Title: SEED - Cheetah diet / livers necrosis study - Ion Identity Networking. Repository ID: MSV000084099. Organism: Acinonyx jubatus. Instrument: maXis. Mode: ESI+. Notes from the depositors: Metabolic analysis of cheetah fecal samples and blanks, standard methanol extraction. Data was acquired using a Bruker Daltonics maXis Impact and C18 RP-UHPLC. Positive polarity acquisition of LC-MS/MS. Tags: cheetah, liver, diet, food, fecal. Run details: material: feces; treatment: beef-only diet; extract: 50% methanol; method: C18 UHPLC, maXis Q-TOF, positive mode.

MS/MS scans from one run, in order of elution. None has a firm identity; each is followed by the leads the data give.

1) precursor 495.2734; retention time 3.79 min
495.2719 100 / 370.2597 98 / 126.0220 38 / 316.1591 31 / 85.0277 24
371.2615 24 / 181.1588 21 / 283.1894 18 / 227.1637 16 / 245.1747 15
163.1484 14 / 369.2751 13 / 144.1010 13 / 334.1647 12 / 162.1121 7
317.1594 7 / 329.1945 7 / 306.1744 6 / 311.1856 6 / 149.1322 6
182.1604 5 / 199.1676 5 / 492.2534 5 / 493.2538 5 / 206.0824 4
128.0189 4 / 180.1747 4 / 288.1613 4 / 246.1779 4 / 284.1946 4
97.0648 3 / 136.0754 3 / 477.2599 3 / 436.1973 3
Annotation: Ion C22H43N2O8S+, likely [M+H]+ of C22H42N2O8S; structure open. Confidence 0.86.
Possible structures for C22H42N2O8S [M+H]+ (probability): C[N+](C)(C)CC(CC(=O)[O-])OC(=O)CCCCCCCCCCCC(=O)NCCS(=O)(=O)O (in silico): 0.21 | something else: 0.79
Peaks: 85.0277 C4H5O2+ | 126.0220 C2H8NO3S+ | 128.0189 CH6NO6+ | 144.1010 C7H14NO2+ | 149.1322 C11H17+ | 162.1121 C7H16NO3+ | 163.1484 C12H19+ | 180.1747 C12H22N+ | 181.1588 C12H21O+ | 227.1637 C13H23O3+ | 245.1747 C13H25O4+ | 283.1894 C16H27O4+ | 311.1856 C17H27O5+ loss of C5H16N2O3S | 329.1945 C17H29O6+ loss of C5H14N2O2S | 369.2751 C20H37N2O4+ loss of C2H6O4S | 495.2719 precursor

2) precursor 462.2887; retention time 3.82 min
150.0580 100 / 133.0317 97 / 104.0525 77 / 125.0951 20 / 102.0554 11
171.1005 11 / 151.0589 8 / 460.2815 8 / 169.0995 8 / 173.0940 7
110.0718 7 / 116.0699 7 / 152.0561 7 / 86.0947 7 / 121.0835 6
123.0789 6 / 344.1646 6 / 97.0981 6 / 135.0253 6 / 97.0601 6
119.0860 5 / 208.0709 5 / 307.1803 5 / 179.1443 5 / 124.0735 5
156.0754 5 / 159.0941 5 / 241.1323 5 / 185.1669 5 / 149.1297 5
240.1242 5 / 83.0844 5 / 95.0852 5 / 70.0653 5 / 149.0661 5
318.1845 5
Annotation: Best ion formula, uncertain: C23H44NO6S+. Confidence 0.52.
Peaks: 70.0653 C4H8N+ | 83.0844 C6H11+ | 95.0852 C7H11+ | 102.0554 C4H8NO2+ | 104.0525 C4H10NS+ | 116.0699 C5H10NO2+ | 119.0860 C9H11+ | 125.0951 C8H13O+ | 133.0317 C5H9O2S+ | 135.0253 C8H7S+ | 150.0580 C5H12NO2S+ | 171.1005 C9H15O3+

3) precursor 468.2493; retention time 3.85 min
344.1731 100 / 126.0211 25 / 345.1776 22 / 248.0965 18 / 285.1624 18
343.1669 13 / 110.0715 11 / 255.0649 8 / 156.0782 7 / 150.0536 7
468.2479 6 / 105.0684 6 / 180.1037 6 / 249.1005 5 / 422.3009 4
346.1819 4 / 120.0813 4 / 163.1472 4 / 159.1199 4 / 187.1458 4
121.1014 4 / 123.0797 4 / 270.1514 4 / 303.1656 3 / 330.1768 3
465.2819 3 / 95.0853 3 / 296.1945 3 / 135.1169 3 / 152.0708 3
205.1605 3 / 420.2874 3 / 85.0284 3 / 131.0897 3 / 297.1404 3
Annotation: Best ion formula, uncertain: C26H34N3O5+. This spectrum alone may not be enough to confirm it. Confidence 0.56.
Peaks: 110.0715 C5H8N3+ | 120.0813 C8H10N+ | 150.0536 C8H8NO2+ | 163.1472 C12H19+ | 255.0649 C15H11O4+ | 285.1624 C22H21+ loss of C4H13N3O5 | 344.1731 C19H24N2O4+• | 468.2479 precursor

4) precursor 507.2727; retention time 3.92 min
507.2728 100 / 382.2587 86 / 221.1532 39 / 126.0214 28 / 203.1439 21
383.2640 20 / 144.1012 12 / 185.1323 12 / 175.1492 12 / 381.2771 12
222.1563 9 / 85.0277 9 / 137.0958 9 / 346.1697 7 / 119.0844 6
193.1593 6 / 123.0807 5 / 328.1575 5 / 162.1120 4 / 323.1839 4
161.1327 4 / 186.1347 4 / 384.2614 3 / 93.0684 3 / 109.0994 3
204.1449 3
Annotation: Best ion formula, uncertain: C23H43N2O8S+. Confidence 0.51.
Peaks: 85.0277 C4H5O2+ | 119.0844 C9H11+ | 123.0807 C8H11O+ | 126.0214 C2H8NO3S+ | 137.0958 C9H13O+ | 144.1012 C7H14NO2+ | 161.1327 C12H17+ | 162.1120 C7H16NO3+ | 185.1323 C14H17+ | 221.1532 C14H21O2+ | 323.1839 C18H27O5+ loss of C5H16N2O3S | 328.1575 C16H26NO4S+ loss of C7H17NO4 | 382.2587 C21H36NO5+ loss of C2H7NO3S | 507.2728 precursor

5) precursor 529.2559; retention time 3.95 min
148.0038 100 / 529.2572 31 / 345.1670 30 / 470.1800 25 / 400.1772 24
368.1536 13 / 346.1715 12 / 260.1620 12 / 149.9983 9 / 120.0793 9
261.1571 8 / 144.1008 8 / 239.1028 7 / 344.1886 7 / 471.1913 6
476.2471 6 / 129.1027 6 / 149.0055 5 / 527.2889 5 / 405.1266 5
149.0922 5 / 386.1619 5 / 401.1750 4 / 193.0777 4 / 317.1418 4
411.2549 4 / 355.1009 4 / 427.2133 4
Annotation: Best ion formula, uncertain: C23H42N2NaO8S+. Confidence 0.65.
Peaks: 129.1027 C6H13N2O+ | 144.1008 C7H14NO2+ | 148.0038 C2H7NNaO3S+ | 149.0922 C5H13N2O3+ | 149.9983 C5H5NNaOS+ | 260.1620 C14H23NNaO2+ | 261.1571 C13H22N2NaO2+ | 317.1418 C15H25O5S+ | 344.1886 C17H30NO4S+ loss of C6H12NNaO4 | 368.1536 C15H25N2NaO7+• | 386.1619 C18H28NO6S+ loss of C5H14NNaO2 | 400.1772 C19H30NO6S+ loss of C4H12NNaO2 | 427.2133 C22H35O6S+ loss of CH7N2NaO2 | 470.1800 C20H33NNaO8S+ loss of C3H9N | 529.2572 precursor

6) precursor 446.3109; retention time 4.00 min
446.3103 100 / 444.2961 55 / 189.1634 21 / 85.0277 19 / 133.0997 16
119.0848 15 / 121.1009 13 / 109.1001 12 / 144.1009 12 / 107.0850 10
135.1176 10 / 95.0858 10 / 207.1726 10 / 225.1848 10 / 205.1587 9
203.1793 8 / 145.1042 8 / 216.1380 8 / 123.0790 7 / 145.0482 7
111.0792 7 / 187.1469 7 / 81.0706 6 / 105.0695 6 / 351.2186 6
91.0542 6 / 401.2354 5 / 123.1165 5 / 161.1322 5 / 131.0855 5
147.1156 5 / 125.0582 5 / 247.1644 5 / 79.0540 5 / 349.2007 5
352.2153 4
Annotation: Best ion formula, uncertain: C23H44NO7+. A better scan would help confirm this. Confidence 0.70.
Peaks: 79.0540 C6H7+ | 81.0706 C6H9+ | 85.0277 C4H5O2+ | 91.0542 C7H7+ | 95.0858 C7H11+ | 105.0695 C8H9+ | 107.0850 C8H11+ | 109.1001 C8H13+ | 111.0792 C7H11O+ | 119.0848 C9H11+ | 121.1009 C9H13+ | 123.1165 C9H15+ | 131.0855 C10H11+ | 144.1009 C7H14NO2+ | 147.1156 C11H15+ | 161.1322 C12H17+ | 187.1469 C14H19+ | 189.1634 C14H21+ | 203.1793 C15H23+ | 205.1587 C14H21O+ | 216.1380 C14H18NO+ | 225.1848 C14H25O2+ | 446.3103 precursor

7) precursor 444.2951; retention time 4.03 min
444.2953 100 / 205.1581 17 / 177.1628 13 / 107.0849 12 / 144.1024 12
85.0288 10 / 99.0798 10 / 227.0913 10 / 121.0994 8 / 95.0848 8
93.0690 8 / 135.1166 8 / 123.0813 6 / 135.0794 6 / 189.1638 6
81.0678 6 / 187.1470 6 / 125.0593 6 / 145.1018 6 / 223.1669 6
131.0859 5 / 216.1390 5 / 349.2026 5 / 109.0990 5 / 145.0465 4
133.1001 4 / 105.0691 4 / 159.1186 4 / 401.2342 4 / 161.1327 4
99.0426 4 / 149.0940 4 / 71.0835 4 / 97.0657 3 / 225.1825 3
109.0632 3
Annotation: Best ion formula, uncertain: C23H42NO7+. Confidence 0.69.
Peaks: 85.0288 C4H5O2+ | 93.0690 C7H9+ | 95.0848 C7H11+ | 99.0798 C6H11O+ | 105.0691 C8H9+ | 107.0849 C8H11+ | 125.0593 C7H9O2+ | 131.0859 C10H11+ | 133.1001 C10H13+ | 135.0794 C9H11O+ | 135.1166 C10H15+ | 144.1024 C7H14NO2+ | 145.1018 C11H13+ | 161.1327 C12H17+ | 177.1628 C13H21+ | 187.1470 C14H19+ | 189.1638 C14H21+ | 205.1581 C14H21O+ | 227.0913 C11H15O5+ | 444.2953 precursor

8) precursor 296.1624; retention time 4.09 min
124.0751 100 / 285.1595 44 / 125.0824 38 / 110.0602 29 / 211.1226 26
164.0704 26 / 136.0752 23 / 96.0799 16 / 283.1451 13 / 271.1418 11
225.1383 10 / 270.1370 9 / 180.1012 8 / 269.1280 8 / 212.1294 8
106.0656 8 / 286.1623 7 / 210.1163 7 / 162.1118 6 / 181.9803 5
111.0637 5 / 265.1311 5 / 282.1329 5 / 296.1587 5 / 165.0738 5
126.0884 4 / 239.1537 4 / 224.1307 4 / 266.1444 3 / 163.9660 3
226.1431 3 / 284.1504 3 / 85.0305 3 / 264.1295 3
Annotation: Low-mass fragments fit 162.1118 C7H16NO3+, 136.0752 C8H10NO+, 124.0751 C7H10NO+, 110.0602 C6H8NO+. Possible markers: 136.0752 (tyrosine immonium). No formula scored well. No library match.
